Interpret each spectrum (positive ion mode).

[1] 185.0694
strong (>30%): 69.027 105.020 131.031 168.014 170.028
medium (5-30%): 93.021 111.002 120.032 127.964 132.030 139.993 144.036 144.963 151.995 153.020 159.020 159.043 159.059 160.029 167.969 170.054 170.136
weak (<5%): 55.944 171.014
Ion formula C11H9N2O+; adduct and structure open. This scan alone may not settle the call. Observed at 1.5 min.

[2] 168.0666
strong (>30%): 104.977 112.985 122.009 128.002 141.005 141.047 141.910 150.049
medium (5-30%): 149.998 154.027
Best ion formula, uncertain: C8H10NO3+. This scan alone may not settle the call. Observed at 1.5 min.

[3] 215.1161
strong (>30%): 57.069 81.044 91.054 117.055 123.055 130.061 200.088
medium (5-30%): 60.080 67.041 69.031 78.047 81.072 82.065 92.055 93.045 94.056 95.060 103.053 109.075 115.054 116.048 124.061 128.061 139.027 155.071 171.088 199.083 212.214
Ion C13H15N2O+, likely [M+H]+ of C13H14N2O; structure open. This scan alone may not settle the call. Estimated probability 0.89. Observed at 1.6 min.
Fragment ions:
- 57.069: C4H9+
- 60.080: C3H10N+
- 81.044: C4H5N2+
- 82.065: C5H8N+
- 91.054: C7H7+
- 93.045: C5H5N2+
- 95.060: C5H7N2+
- 103.053: C8H7+
- 109.075: C6H9N2+
- 115.054: C9H7+
- 116.048: C8H6N+
- 123.055: C6H7N2O+

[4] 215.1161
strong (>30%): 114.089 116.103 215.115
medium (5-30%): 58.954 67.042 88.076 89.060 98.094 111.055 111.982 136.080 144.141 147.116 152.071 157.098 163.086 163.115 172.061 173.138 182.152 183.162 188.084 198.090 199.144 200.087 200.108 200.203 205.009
Best ion formula, uncertain: C13H15N2O+. This scan alone may not settle the call. Much of the strong signal is not assigned to this ion. Observed at 1.6 min.

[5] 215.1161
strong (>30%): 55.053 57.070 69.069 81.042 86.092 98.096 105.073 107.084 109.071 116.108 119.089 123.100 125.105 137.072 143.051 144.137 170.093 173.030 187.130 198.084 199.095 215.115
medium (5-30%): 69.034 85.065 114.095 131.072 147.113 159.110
Fragments with one fitting formula: 98.096 C6H12N+, 69.069 C5H9+, 57.070 C4H9+, 55.053 C4H7+. Observed at 1.6 min.

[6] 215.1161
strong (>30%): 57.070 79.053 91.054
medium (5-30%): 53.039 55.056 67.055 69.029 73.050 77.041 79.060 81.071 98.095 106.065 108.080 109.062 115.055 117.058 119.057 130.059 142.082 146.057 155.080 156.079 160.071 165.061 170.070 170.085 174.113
Ion C13H15N2O+, likely [M+H]+ of C13H14N2O; structure open. This scan alone may not settle the call. Estimated probability 0.89. Observed at 1.6 min.
Fragment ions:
- 53.039: C4H5+
- 57.070: C4H9+
- 67.055: C5H7+
- 79.053: C6H7+
- 91.054: C7H7+
- 106.065: C7H8N+
- 108.080: C7H10N+
- 115.055: C9H7+
- 156.079: C11H10N+

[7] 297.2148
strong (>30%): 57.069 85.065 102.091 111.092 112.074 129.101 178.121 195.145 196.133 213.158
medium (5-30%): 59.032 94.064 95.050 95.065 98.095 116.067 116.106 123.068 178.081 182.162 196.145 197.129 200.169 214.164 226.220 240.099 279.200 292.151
Best ion formula, uncertain: C16H29N2O3+. This scan alone may not settle the call. Estimated probability 0.90. Observed at 1.7 min.
Fragment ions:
- 57.069: C4H9+
- 85.065: C5H9O+
- 94.064: C6H8N+
- 95.050: C6H7O+
- 98.095: C6H12N+
- 102.091: C5H12NO+
- 111.092: C6H11N2+
- 112.074: C6H10NO+
- 116.106: C6H14NO+
- 129.101: C6H13N2O+
- 178.121: C11H16NO+
- 196.133: C11H18NO2+
- 197.129: C10H17N2O2+
- 213.158: C11H21N2O2+

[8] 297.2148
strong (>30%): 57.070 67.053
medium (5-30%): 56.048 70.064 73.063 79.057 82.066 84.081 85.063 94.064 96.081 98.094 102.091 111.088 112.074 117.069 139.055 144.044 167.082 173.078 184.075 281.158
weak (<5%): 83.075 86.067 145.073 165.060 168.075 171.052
Ion formula C16H29N2O3+; adduct and structure open. This scan alone may not settle the call. Estimated probability 0.91. Observed at 1.7 min.
Fragment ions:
- 56.048: C3H6N+
- 57.070: C4H9+
- 67.053: C5H7+
- 70.064: C4H8N+
- 73.063: C4H9O+
- 82.066: C5H8N+
- 84.081: C5H10N+
- 85.063: C5H9O+
- 94.064: C6H8N+
- 96.081: C6H10N+
- 102.091: C5H12NO+
- 112.074: C6H10NO+
- 117.069: C9H9+
- 139.055: C11H7+
- 144.044: C9H6NO+
- 167.082: C8H11N2O2+

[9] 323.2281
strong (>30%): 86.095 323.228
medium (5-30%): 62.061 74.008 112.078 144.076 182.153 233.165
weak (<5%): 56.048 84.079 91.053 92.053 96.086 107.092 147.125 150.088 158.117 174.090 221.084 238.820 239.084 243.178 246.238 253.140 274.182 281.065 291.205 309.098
Fragments with one fitting formula: 86.095 C5H12N+, 84.079 C5H10N+, 62.061 C2H8NO+, 56.048 C3H6N+. Observed at 1.7 min.

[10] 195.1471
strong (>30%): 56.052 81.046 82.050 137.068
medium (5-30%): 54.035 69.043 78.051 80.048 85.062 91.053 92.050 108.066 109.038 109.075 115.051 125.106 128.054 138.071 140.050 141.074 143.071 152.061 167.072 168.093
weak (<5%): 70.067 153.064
Ion formula C11H19N2O+; adduct and structure open. This scan alone may not settle the call. Much of the strong signal is not assigned to this ion. Observed at 1.7 min.

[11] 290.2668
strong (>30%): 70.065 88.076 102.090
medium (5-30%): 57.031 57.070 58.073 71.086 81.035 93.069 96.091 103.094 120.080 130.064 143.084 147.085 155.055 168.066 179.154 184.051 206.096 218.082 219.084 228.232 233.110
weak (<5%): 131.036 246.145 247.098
Best ion formula, uncertain: C16H36NO3+. Estimated probability 0.53. Observed at 1.7 min.
Structure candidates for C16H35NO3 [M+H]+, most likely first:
- 22% 2-[decyl-[2-(2-hydroxyethoxy)ethyl]amino]ethanol, CCCCCCCCCCN(CCO)CCOCCO
- 78% none of these
Fragment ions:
- 57.070: C4H9+
- 70.065: C4H8N+
- 71.086: C5H11+
- 88.076: C4H10NO+
- 93.069: C7H9+
- 102.090: C5H12NO+
- 228.232: C14H30NO+

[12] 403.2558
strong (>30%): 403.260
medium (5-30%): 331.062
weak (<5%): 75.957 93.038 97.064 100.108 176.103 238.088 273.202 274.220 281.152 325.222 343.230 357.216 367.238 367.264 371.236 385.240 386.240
Losses from the precursor: 2 H2O to 367.238, C2H6O to 357.216. Observed at 1.7 min.

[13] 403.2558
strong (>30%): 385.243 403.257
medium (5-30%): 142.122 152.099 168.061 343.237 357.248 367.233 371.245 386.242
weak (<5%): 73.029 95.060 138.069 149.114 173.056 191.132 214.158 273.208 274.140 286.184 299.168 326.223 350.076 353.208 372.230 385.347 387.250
Losses from the precursor: H2O to 385.243, 2 H2O to 367.233, C2H4O2 to 343.237. Fragments with one fitting formula: 73.029 C3H5O2+. Observed at 1.7 min.

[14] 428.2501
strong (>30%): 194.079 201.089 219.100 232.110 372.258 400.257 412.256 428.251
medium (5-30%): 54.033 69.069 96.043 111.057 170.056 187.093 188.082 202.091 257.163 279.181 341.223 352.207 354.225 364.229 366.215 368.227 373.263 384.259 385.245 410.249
Losses from the precursor: CO to 400.257, HNCO to 385.245, CO2 to 384.259, C2H4O2 to 368.227. Fragments with one fitting formula: 69.069 C5H9+, 54.033 C3H4N+. Observed at 1.7 min.

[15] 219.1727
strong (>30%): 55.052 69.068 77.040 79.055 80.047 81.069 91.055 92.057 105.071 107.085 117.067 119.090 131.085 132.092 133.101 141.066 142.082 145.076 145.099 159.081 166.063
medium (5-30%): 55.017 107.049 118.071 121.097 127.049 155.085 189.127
Ion formula C15H23O+; adduct and structure open. Much of the strong signal is not assigned to this ion. Observed at 1.8 min.

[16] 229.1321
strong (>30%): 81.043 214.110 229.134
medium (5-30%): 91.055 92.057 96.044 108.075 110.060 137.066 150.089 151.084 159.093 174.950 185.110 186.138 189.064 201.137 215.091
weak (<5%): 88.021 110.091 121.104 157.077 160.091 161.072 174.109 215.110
Ion C14H17N2O+, likely [M+H]+ of C14H16N2O; structure open. Estimated probability 0.72. Observed at 1.8 min.
Fragment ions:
- 81.043: C4H5N2+
- 91.055: C7H7+
- 96.044: C5H6NO+
- 110.060: C6H8NO+
- 157.077: C10H9N2+
- 159.093: C10H11N2+
- 161.072: C9H9N2O+
- 201.137: C13H17N2+
- 229.134: C14H17N2O+ precursor

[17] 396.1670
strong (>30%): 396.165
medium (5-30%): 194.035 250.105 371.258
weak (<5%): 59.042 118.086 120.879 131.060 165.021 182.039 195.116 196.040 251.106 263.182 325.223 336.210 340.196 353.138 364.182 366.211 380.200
Best ion formula, uncertain: C17H26N5O4S+. Likely class: Purine nucleosides. This scan alone may not settle the call. Estimated probability 0.70. Observed at 1.8 min.
Fragment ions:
- 118.086: C5H12NO2+
- 131.060: C8H7N2+
- 396.165: C17H26N5O4S+ precursor

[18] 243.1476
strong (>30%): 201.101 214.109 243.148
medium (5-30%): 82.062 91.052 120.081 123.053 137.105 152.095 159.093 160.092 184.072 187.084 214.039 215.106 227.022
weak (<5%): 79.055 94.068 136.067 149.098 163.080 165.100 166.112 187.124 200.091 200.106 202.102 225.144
Ion C15H19N2O+, likely [M+H]+ of C15H18N2O; structure open. This scan alone may not settle the call. Estimated probability 0.76. Observed at 1.9 min.
Structure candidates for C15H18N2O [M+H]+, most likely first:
- 10% 6-benzyl-3-(2-methylpropyl)-1H-pyrazin-2-one, CC(C)Cc1ncc(Cc2ccccc2)[nH]c1=O (in silico)
- 90% none of these
Fragment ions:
- 79.055: C6H7+
- 91.052: C7H7+
- 120.081: C8H10N+
- 165.100: C9H13N2O+
- 187.124: C12H15N2+
- 200.106: C13H14NO+
- 201.101: C12H13N2O+
- 243.148: C15H19N2O+ precursor

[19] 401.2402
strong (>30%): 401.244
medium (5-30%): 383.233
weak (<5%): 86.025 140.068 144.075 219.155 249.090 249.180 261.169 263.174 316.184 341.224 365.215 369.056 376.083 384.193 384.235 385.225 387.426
Fragments with one fitting formula: 144.075 C5H10N3O2+, 86.025 C3H4NO2+. Observed at 1.9 min.

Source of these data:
Organism: Antarctic bacteria
Instrument: Agilent QTOF
Run details: treatment: sodium nitroprusside (SNP); medium: R2YE
Study: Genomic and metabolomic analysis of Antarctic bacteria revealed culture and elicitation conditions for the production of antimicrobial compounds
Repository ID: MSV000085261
